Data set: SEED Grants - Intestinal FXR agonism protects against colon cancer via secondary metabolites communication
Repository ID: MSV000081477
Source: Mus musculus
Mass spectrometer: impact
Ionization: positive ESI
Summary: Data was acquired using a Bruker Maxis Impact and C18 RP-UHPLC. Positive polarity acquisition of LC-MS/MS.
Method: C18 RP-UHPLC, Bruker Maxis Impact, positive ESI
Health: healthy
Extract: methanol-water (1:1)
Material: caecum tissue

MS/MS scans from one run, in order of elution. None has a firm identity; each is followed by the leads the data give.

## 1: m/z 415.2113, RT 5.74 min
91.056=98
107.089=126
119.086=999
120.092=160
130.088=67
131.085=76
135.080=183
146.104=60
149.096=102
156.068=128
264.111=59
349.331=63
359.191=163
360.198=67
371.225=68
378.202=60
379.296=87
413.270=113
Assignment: Best ion formula, uncertain: C24H31O6+.
Fragment ions: 119.086: C9H11+; 131.085: C10H11+; 135.080: C9H11O+; 149.096: C10H13O+; 371.225: C23H31O4+ (CO2 lost)

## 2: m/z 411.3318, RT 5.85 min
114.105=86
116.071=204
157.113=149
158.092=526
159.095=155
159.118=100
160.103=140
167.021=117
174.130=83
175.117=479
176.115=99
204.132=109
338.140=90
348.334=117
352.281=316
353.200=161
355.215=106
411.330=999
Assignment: Ion C22H43N4O3+, likely [M+H]+ of C22H42N4O3; structure open. Class: Carboxylic acids and derivatives. A better scan would help confirm this.
Fragment ions: 116.071: C5H10NO2+; 158.092: C6H12N3O2+; 159.118: C12H15+; 175.117: C6H15N4O2+; 204.132: C8H18N3O3+; 352.281: C21H38NO3+ (CH5N3 lost); 411.330: C22H43N4O3+ (precursor)

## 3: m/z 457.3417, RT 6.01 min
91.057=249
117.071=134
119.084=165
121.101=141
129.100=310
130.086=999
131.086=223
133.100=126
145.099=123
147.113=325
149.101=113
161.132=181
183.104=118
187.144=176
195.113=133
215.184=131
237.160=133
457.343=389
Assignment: A weak lead: FA 22:6 amide of lysine, C28H44N2O3, [M+H]+.
Fragment ions: 117.071: C9H9+; 121.101: C9H13+; 130.086: C6H12NO2+; 131.086: C10H11+; 133.100: C10H13+; 145.099: C11H13+; 147.113: C6H15N2O2+; 161.132: C12H17+; 187.144: C9H19N2O2+; 195.113: C10H15N2O2+; 237.160: C13H21N2O2+; 457.343: C28H45N2O3+ (precursor)

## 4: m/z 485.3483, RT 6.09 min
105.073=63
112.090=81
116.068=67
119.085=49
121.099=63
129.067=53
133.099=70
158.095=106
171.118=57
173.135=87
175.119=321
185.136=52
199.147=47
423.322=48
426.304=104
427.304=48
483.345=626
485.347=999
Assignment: Best ion formula, uncertain: C28H45N4O3+.

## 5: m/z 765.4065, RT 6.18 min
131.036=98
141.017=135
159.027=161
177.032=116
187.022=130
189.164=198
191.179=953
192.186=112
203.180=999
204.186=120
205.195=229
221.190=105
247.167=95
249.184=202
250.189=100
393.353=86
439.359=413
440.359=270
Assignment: Best ion formula, uncertain: C40H61O14+.
Fragment ions: 141.017: C6H5O4+; 187.022: C7H7O6+; 189.164: C14H21+; 191.179: C14H23+; 203.180: C15H23+; 205.195: C15H25+; 221.190: C15H25O+; 247.167: C16H23O2+; 249.184: C16H25O2+; 393.353: C29H45+; 439.359: C30H47O2+
Ranked candidates for C40H60O14 [M+H]+: Spinacoside D, CC1(C)CCC2(C(=O)O)CCC3(C)C(=CCC4C5(C)CCC(OC6OC(C(=O)O)C(O)C(OC(OCC(=O)O)C(=O)O)C6O)C(C)(C)C5CCC43C)C2C1, p=0.23; something else, p=0.77

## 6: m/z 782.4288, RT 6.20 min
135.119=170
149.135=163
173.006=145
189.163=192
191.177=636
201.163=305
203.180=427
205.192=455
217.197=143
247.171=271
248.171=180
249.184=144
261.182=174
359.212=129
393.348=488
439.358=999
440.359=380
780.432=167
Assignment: Ion C40H64NO14+, likely [M+NH4]+ of C40H60O14; structure open. Class: Prenol lipids.
Fragment ions: 189.163: C14H21+; 191.177: C14H23+; 201.163: C15H21+; 203.180: C15H23+; 217.197: C16H25+; 247.171: C16H23O2+; 249.184: C16H25O2+; 393.348: C29H45+; 439.358: C30H47O2+
Ranked candidates for C40H60O14 [M+NH4]+: Spinacoside D, CC1(C)CCC2(C(=O)O)CCC3(C)C(=CCC4C5(C)CCC(OC6OC(C(=O)O)C(O)C(OC(OCC(=O)O)C(=O)O)C6O)C(C)(C)C5CCC43C)C2C1, p=0.14; CC1(C)CCC2(C(=O)OC3OC(C(=O)O)C(O)C(O)C3O)CCC3(C)C(=CCC4C5(C)CCC(OC(OCC(=O)O)C(=O)O)C(C)(C)C5CCC43C)C2C1 (in silico), p=0.07; something else, p=0.79

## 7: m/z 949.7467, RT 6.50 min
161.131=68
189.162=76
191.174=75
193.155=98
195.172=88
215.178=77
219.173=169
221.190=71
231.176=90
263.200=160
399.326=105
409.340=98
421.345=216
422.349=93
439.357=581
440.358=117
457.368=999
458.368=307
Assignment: Best ion formula, uncertain: C60H101O8+.
Fragment ions: 161.131: C12H17+; 189.162: C14H21+; 195.172: C13H23O+; 215.178: C16H23+; 219.173: C15H23O+; 221.190: C15H25O+; 231.176: C16H23O+; 263.200: C17H27O2+; 399.326: C27H43O2+; 421.345: C30H45O+; 439.357: C30H47O2+; 457.368: C30H49O3+

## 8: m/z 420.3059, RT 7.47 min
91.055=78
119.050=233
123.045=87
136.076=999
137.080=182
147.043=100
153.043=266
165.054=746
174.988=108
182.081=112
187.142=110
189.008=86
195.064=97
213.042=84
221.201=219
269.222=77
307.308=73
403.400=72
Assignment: Tentatively Tyr-C16:0, CCCCCCCCCCCCCCCC(=O)NC(Cc1ccc(O)cc1)C(=O)O or a related isomer (C25H41NO4, [M+H]+). Class: Carboxylic acids and derivatives.
Fragment ions: 91.055: C7H7+; 119.050: C8H7O+; 123.045: C7H7O2+; 136.076: C8H10NO+; 147.043: C9H7O2+; 165.054: C9H9O3+; 182.081: C9H12NO3+; 195.064: C10H11O4+
Ranked candidates for C25H41NO4 [M+H]+: Tyr-C16:0, CCCCCCCCCCCCCCCC(=O)NC(Cc1ccc(O)cc1)C(=O)O, p=0.45; something else, p=0.55

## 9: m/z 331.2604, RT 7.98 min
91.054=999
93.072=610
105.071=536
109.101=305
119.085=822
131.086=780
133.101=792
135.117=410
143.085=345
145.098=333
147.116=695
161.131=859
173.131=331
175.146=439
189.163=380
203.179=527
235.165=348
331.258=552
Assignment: Ranked ion formulas (unconfirmed): C22H35O2+, score 0.41. By mass alone: 131.086 C10H11+.

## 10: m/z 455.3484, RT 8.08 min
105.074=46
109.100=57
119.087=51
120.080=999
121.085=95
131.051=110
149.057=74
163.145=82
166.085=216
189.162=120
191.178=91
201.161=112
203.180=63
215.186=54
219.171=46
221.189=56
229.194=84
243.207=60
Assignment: Ranked ion formulas (unconfirmed): C25H47N2O5+, score 0.14.

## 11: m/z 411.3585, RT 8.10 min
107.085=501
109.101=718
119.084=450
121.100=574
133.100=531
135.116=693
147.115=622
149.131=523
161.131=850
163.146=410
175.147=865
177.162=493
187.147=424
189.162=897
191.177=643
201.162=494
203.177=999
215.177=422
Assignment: Ion C29H47O+, likely [M+H]+ of C29H46O; structure open. Class: Prenol lipids.
Fragment ions: 107.085: C8H11+; 109.101: C8H13+; 119.084: C9H11+; 121.100: C9H13+; 133.100: C10H13+; 135.116: C10H15+; 147.115: C11H15+; 149.131: C11H17+; 161.131: C12H17+; 163.146: C12H19+; 175.147: C13H19+; 177.162: C13H21+; 187.147: C14H19+; 189.162: C14H21+; 191.177: C14H23+; 201.162: C15H21+; 215.177: C16H23+
Ranked candidates for C29H46O [M+H]+: CC1(C)CCC2CCC3(C)C(=CCC4C5(C)CCC(=O)C(C)(C)C5CCC43C)C2C1, p=0.29; CC1CCC2(C)CCC3(C)C(=CCC4C5(C)CCC(=O)C(C)C5CCC43C)C2C1C, p=0.03; something else, p=0.68

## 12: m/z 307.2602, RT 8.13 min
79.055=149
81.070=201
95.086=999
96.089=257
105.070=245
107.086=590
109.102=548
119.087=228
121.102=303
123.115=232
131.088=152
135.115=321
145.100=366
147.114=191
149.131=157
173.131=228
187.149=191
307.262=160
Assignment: Ion C20H35O2+, likely [M+H]+ of C20H34O2; structure open. Class: Fatty Acyls.
Fragment ions: 79.055: C6H7+; 81.070: C6H9+; 95.086: C7H11+; 105.070: C8H9+; 107.086: C8H11+; 109.102: C8H13+; 119.087: C9H11+; 121.102: C9H13+; 123.115: C9H15+; 135.115: C10H15+; 145.100: C11H13+; 149.131: C11H17+; 307.262: C20H35O2+ (precursor)

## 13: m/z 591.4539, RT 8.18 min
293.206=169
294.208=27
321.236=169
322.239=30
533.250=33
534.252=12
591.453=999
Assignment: Ranked ion formulas (unconfirmed): C31H63N2O8+, score 0.09.

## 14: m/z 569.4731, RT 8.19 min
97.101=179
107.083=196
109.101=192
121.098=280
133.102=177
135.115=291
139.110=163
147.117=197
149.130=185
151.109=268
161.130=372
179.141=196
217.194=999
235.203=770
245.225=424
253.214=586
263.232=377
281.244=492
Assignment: By mass alone: 97.101 C7H13+.

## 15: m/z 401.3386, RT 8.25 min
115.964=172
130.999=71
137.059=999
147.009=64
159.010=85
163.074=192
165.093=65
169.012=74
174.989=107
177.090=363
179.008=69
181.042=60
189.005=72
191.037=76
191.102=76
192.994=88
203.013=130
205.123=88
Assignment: Best ion formula, uncertain: C27H45O2+.
Fragment ions: 137.059: C8H9O2+; 163.074: C10H11O2+; 177.090: C11H13O2+; 205.123: C13H17O2+
Ranked candidates for C27H44O2 [M+H]+: CC(C)=CCCC(C)CCCC(C)CCCC1(C)CCc2cc(O)cc(C)c2O1, p=0.16; CC(=CCCC1(C)CCc2cc(O)cc(C)c2O1)CCCC(C)CCCC(C)C, p=0.04; CC(=CCCC(C)CCCC1(C)CCc2cc(O)cc(C)c2O1)CCCC(C)C, p=0.03; something else, p=0.77

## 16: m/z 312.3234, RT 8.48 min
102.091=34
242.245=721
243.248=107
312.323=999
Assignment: Ion C20H42NO+, likely [M+H]+ of C20H41NO; structure open. A better scan would help confirm this.
Fragment ions: 102.091: C5H12NO+; 242.245: C15H32NO+ (C5H10 lost); 312.323: C20H42NO+ (precursor)
Ranked candidates for C20H41NO [M+H]+: amylamine-C15:0, CCCCCCCCCCCCCCC(=O)NCCCCC, p=0.30; CCCCCCCCCCCCCCC(=O)NCCC(C)C (in silico), p=0.04; something else, p=0.66

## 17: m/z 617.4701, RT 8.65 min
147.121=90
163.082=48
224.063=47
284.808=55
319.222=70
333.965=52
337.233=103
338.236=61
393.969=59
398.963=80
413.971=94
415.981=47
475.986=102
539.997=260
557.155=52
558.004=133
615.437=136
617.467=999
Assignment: Best ion formula, uncertain: C36H66NaO6+. A better scan would help confirm this.

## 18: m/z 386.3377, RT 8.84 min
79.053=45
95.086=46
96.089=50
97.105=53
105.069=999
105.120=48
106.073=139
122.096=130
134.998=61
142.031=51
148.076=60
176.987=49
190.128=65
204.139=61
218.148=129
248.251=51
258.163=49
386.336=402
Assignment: A weak lead: FA 18:1 amide of phenethylamine, C26H43NO, [M+H]+.
Fragment ions: 79.053: C6H7+; 95.086: C7H11+; 105.069: C8H9+; 122.096: C8H12N+; 148.076: C9H10NO+; 204.139: C13H18NO+

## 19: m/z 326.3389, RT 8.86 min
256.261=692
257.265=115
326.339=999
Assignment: Ion C21H44NO+, likely [M+H]+ of C21H43NO; structure open. Class: Fatty Acyls.
Fragment ions: 256.261: C16H34NO+ (C5H10 lost); 326.339: C21H44NO+ (precursor)
Ranked candidates for C21H43NO [M+H]+: amylamine-C16:0, CCCCCCCCCCCCCCCC(=O)NCCCCC, p=0.16; N-(3-methylbutyl)hexadecanamide, CCCCCCCCCCCCCCCC(=O)NCCC(C)C, p=0.10; CCCCCCCCCCCCCCCC(=O)NCC(C)CC (in silico), p=0.06; something else, p=0.68

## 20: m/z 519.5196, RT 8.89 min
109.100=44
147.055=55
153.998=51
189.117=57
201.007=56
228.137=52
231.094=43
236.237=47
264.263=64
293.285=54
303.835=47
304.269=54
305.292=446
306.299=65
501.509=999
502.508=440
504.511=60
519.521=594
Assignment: Reads as inorganic or metal-containing ion.

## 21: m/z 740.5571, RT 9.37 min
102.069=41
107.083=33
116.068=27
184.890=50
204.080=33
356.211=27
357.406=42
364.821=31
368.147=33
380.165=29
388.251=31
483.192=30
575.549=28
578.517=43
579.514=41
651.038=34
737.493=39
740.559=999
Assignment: Best ion formula, uncertain: C40H79NNaO9+. A better scan would help confirm this.

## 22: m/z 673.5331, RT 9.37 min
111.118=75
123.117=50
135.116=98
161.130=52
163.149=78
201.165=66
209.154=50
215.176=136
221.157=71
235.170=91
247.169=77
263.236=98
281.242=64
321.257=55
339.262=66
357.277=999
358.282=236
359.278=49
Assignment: Likely CCCCCCCCC=CCCCCCCCC(=O)OC1CCC2(C)C(C1)CC(O)C1C2CC(O)C2(C)C(C(C)CCC(=O)O)CCC12 or a close isomer (C42H72O6, [M+H]+). Class: Steroids and steroid derivatives. A better scan would help confirm this.
Fragment ions: 111.118: C8H15+; 123.117: C9H15+; 135.116: C10H15+; 163.149: C12H19+; 201.165: C15H21+; 209.154: C13H21O2+; 235.170: C15H23O2+; 247.169: C16H23O2+; 263.236: C18H31O+; 321.257: C24H33+; 357.277: C24H37O2+
